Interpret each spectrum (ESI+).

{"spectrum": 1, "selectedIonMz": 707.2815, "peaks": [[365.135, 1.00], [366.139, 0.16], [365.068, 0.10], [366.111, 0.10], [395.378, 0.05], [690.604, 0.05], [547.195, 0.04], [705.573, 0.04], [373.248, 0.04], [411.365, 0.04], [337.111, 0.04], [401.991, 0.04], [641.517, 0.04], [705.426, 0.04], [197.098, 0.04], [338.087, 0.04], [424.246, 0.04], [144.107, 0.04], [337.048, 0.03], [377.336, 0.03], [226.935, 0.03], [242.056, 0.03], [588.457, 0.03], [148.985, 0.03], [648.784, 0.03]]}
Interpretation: Tentatively Di(propylene glycol) dibenzoate, CC(COCC(C)OC(=O)c1ccccc1)OC(=O)c1ccccc1 (C20H22O5, [2M+Na]+). Another ion of the same compound would help confirm this. Observed at 9.9 min.

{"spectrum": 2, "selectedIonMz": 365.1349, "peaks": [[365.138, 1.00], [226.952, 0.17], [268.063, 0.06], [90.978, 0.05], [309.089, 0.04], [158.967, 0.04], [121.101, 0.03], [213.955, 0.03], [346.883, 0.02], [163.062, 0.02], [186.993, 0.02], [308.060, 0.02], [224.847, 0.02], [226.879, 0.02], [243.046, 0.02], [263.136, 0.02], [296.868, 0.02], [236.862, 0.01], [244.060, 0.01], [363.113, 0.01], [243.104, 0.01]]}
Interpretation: Best ion formula, uncertain: C20H22NaO5+. Another ion of the same compound would help confirm this. Observed at 9.9 min.

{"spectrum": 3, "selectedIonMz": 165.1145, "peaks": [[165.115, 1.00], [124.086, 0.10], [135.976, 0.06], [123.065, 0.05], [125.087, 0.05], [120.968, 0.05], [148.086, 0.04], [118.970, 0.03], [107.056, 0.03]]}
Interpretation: The ion is C8H13N4+. This scan alone may not settle the call. Observed at 9.9 min.

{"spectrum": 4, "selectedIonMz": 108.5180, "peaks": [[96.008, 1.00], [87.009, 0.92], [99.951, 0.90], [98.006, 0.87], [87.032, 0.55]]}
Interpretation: Reads as inorganic or metal-containing ion. This scan alone may not settle the call. Observed at 10.0 min.

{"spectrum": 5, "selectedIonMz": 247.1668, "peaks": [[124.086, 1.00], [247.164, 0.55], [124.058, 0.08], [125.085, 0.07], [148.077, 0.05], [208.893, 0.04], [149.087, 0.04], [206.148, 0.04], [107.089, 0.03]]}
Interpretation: Best ion formula, uncertain: C12H19N6+. This scan alone may not settle the call. Observed at 10.0 min.

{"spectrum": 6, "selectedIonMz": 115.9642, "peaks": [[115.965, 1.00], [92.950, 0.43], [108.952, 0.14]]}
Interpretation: Reads as inorganic or metal-containing ion. This scan alone may not settle the call. Observed at 10.0 min.

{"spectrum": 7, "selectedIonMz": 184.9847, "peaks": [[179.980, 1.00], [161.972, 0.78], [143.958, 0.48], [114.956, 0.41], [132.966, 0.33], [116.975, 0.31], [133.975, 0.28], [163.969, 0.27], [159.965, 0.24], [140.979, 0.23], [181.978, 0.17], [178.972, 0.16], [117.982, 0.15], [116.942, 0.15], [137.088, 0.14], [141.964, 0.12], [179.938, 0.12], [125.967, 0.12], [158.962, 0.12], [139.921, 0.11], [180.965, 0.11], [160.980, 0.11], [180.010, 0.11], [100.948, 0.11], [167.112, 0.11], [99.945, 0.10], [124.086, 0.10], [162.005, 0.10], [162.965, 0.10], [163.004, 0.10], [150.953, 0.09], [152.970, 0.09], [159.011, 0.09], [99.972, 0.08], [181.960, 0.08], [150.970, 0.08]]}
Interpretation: Reads as inorganic or metal-containing ion. This scan alone may not settle the call. Observed at 10.0 min.

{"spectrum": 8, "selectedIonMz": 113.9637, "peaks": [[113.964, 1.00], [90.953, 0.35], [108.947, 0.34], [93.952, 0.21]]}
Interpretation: Reads as inorganic or metal-containing ion. Observed at 10.0 min.

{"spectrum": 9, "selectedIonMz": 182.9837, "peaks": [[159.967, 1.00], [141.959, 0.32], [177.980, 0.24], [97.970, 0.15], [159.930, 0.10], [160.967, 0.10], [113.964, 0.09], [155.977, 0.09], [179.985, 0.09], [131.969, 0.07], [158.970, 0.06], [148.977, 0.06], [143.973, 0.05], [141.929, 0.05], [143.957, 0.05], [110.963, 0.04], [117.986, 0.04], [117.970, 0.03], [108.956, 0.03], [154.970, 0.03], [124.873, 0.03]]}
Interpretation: Reads as inorganic or metal-containing ion. Observed at 10.0 min.

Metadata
Sample origin: Homo sapiens
Acquired on: maXis
Run details: material: skin swab; clinical group: deceased; extract: 80% methanol; method: reverse phase C18, positive ESI, maXis II; treatment: decomposition of donor body outdoors
Study: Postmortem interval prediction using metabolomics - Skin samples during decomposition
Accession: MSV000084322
